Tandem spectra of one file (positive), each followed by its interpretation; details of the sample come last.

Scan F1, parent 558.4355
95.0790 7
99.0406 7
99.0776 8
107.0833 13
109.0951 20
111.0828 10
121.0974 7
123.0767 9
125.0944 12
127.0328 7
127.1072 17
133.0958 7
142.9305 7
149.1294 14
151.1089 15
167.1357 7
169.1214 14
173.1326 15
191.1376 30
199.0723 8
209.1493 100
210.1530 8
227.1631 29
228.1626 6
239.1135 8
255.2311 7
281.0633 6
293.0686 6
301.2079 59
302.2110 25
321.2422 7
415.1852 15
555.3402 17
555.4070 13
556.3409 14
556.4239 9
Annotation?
Ion formula probably C31H60NO7+. This scan alone may not settle the call. Much of the strong signal is not assigned to this ion. RT 8.9 min.

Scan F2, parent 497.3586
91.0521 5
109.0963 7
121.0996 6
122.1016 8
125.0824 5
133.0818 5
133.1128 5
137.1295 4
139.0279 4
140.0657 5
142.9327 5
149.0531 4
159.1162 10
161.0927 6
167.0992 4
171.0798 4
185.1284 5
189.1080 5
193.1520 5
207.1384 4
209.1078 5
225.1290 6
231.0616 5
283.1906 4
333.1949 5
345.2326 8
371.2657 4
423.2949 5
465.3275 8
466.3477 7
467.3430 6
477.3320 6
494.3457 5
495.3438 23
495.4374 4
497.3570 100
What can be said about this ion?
Ion formula probably C30H50NaO4+. RT 8.9 min.

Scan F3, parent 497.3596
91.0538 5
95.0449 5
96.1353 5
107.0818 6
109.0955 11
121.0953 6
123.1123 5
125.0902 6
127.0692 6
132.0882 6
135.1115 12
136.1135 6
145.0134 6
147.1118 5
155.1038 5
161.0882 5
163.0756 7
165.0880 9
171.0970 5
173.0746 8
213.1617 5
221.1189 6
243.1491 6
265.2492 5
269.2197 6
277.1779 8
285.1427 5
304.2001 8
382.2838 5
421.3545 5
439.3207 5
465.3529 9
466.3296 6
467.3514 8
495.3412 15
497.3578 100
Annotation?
Ion formula probably C30H50NaO4+. This scan alone may not settle the call. RT 9.0 min.

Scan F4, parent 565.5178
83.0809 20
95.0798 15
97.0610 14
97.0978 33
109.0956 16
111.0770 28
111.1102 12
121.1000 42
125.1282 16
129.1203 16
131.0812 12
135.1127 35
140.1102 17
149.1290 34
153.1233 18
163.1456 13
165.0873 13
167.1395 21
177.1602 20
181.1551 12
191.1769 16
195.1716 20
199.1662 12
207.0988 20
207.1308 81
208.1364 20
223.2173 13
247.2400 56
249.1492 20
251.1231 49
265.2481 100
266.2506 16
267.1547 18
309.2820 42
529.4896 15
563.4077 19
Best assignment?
Ion formula probably C36H69O4+. This scan alone may not settle the call. Much of the strong signal is not assigned to this ion. RT 9.0 min.

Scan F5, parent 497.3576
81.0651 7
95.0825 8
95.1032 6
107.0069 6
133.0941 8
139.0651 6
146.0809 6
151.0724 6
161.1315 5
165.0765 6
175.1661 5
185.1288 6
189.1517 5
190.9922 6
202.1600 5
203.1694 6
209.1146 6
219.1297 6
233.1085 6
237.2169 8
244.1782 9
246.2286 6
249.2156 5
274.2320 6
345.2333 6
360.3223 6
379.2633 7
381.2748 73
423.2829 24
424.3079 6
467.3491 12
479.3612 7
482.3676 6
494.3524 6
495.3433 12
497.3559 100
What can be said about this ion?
Ion formula probably C30H50NaO4+. This scan alone may not settle the call. RT 9.0 min.
Fragment ions: m/z 151.0724 C7H12NaO2+; m/z 161.1315 C12H17+; m/z 209.1146 C10H18NaO3+; m/z 237.2169 C14H30NaO+; m/z 381.2748 C24H38NaO2+; m/z 467.3491 C29H48NaO3+; m/z 497.3559 C30H50NaO4+ precursor

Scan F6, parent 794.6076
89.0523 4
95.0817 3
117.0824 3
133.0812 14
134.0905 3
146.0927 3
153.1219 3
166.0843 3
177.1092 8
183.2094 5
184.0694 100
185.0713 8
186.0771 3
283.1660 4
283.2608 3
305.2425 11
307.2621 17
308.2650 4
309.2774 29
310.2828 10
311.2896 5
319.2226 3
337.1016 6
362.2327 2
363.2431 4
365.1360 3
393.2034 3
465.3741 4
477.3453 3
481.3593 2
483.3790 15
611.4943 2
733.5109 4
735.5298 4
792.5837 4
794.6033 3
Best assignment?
Ion formula probably C46H85NO7P+. This scan alone may not settle the call. RT 9.0 min.

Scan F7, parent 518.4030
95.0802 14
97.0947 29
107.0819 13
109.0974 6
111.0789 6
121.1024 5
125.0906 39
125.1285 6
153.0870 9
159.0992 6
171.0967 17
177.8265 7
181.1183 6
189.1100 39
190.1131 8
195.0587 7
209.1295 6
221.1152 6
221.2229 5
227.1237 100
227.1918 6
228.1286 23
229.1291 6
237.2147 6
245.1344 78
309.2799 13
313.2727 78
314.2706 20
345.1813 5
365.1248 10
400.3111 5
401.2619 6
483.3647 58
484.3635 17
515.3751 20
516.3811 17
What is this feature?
Ion formula probably C28H56NO7+. This scan alone may not settle the call. Much of the strong signal is not assigned to this ion. RT 9.1 min.

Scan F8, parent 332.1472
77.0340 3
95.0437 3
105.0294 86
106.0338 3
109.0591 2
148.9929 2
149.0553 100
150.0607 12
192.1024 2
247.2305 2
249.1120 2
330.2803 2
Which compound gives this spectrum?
Ion formula probably C18H22NO5+. This scan alone may not settle the call. Much of the strong signal is not assigned to this ion. RT 9.1 min.

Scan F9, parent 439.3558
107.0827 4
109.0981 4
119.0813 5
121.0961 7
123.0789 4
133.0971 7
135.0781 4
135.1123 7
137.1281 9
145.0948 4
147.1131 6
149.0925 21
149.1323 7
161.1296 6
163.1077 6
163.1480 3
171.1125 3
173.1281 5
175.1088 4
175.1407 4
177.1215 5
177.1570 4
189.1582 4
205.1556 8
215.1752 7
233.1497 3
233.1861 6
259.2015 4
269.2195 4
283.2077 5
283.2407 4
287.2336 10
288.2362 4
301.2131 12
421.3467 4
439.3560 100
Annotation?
Ion formula C30H47O2+; adduct and structure open. RT 9.6 min.

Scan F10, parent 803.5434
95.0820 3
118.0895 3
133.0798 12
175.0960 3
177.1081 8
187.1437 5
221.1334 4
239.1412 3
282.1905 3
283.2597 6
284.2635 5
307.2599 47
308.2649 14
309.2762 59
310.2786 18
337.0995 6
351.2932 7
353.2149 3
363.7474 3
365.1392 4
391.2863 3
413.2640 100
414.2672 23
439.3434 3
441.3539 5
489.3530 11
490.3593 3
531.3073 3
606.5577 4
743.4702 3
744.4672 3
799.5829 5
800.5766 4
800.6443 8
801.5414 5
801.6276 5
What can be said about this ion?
Ion formula probably C48H76NaO8+. RT 9.7 min.
Fragment ions: m/z 307.2599 C18H36NaO2+; m/z 309.2762 C18H38NaO2+; m/z 413.2640 C24H38NaO4+; m/z 489.3530 C28H50NaO5+

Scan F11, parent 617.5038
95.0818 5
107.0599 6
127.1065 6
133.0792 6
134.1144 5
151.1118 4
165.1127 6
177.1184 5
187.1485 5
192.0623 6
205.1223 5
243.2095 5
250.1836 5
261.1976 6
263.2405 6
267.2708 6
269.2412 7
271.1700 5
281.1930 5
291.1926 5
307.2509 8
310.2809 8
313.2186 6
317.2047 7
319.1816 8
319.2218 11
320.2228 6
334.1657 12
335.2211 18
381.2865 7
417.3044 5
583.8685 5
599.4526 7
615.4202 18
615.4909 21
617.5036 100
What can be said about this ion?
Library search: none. Formula: undetermined. Small ions: 151.1118 C10H15O+, 107.0599 C6H7N2+. RT 9.9 min.

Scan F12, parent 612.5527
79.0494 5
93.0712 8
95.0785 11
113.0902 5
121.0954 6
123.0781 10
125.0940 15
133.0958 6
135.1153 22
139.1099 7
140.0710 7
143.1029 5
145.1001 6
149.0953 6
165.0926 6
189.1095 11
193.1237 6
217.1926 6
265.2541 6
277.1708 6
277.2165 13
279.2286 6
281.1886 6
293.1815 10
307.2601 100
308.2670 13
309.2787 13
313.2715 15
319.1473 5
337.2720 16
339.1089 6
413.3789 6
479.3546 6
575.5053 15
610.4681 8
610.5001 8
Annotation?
Ion formula probably C37H74NO5+. Much of the strong signal is not assigned to this ion. RT 9.9 min.

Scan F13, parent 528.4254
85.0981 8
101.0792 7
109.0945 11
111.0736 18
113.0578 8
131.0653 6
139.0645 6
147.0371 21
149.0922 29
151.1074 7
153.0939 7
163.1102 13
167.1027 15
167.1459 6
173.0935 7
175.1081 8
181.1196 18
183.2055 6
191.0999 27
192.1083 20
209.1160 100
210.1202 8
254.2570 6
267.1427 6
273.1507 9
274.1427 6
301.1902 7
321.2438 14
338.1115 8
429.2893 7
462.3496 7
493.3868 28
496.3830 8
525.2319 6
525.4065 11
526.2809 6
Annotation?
Ion formula probably C30H58NO6+. This scan alone may not settle the call. Much of the strong signal is not assigned to this ion. RT 9.9 min.

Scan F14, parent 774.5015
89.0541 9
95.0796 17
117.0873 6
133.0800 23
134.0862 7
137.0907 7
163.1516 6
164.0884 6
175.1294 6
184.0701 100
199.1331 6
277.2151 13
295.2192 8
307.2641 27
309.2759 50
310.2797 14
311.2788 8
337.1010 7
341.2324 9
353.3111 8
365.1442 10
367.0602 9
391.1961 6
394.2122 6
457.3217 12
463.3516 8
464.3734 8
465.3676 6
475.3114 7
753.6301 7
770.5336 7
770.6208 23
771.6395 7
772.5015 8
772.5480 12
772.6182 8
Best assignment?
Ion formula probably C44H73NO8P+. This scan alone may not settle the call. RT 10.0 min.

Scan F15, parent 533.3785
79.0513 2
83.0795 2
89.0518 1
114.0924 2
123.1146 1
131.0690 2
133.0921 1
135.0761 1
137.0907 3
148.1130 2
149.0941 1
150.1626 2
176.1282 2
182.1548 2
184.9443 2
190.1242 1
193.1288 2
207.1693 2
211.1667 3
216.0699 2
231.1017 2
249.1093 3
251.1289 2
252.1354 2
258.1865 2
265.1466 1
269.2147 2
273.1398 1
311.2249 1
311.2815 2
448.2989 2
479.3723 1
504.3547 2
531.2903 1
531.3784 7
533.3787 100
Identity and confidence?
Ion formula probably C30H54NaO6+. This ion alone may not settle the call. RT 10.0 min.

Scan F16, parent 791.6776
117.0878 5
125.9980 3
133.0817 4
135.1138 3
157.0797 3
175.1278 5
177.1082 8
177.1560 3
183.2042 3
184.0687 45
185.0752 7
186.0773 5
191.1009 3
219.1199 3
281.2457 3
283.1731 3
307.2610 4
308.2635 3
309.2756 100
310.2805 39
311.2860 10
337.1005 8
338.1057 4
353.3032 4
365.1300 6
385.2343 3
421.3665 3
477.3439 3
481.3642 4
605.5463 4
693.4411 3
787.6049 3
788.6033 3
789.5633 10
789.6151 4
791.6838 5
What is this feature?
Ion formula probably C45H92NO9+. The selected precursor is its M+1 isotope peak. RT 10.0 min.

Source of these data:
Species: Homo sapiens
MS platform: maXis
Study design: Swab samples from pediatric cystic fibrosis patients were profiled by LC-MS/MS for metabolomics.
Clinical group: pediatric cystic fibrosis
Method: maXis LC-MS/MS
Dataset: Pediatric CF samples
Tags: Cystic fibrosis, pediatric
MassIVE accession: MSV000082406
